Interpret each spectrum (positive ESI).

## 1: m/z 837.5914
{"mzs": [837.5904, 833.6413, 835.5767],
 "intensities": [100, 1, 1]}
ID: Tentative composition C42H86NaO14+. This ion alone may not settle the call. Observed at 7.6 min.

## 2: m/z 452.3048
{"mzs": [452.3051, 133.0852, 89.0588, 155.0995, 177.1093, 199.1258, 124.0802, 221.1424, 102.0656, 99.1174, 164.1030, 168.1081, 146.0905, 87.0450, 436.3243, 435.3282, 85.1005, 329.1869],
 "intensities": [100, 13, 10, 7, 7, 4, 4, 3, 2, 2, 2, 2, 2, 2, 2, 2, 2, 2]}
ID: Fragments with one fitting formula: 102.0656 C3H8N3O+, 99.1174 C7H15+, 89.0588 C4H9O2+, 85.1005 C6H13+. No confident formula. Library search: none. Observed at 7.6 min.

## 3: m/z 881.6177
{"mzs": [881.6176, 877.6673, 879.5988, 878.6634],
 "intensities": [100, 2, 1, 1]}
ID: Tentative composition C44H90NaO15+. This ion alone may not settle the call. Observed at 7.6 min.

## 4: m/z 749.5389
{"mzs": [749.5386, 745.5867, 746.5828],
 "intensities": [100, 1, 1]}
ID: Tentative composition C38H78NaO12+. This ion alone may not settle the call. Observed at 7.6 min.

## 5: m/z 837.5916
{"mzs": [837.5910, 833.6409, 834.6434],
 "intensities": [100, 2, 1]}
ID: Tentative composition C42H86NaO14+. This ion alone may not settle the call. Observed at 7.6 min.

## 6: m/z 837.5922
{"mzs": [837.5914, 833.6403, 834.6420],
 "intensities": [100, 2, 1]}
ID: The ion is C42H86NaO14+. This ion alone may not settle the call. Observed at 7.6 min.

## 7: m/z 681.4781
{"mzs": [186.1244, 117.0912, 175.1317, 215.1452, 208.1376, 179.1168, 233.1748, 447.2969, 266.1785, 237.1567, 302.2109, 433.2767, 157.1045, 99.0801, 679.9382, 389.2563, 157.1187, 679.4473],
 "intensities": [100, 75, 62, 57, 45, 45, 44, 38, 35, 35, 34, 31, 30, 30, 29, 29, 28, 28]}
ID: Fragments with one fitting formula: 117.0912 C6H13O2+, 99.0801 C6H11O+. No confident formula. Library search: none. Observed at 7.6 min.

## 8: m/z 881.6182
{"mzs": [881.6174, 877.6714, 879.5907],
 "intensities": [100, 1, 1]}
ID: Tentative composition C44H90NaO15+. This ion alone may not settle the call. Observed at 7.6 min.
